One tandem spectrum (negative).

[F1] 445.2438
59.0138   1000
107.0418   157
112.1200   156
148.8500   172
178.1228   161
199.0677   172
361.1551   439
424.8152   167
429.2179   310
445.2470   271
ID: Best ion formula, uncertain: C22H37O9-. A better scan would help confirm this. Much of the strong signal is not assigned to this ion. The spectrum may be mixed. Eluted at 12.5 min. CE 30.

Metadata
Organism: Caenorhabditis elegans
Instrument: Thermo Orbitrap ID-X Tribrid
Method: negative mode lipidomics, C18
Time: day 1 adult
Genotype: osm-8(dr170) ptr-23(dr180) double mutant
Medium: NGM plates with OP50, 51 mM NaCl
Material: whole worms (day 1 adults)
Run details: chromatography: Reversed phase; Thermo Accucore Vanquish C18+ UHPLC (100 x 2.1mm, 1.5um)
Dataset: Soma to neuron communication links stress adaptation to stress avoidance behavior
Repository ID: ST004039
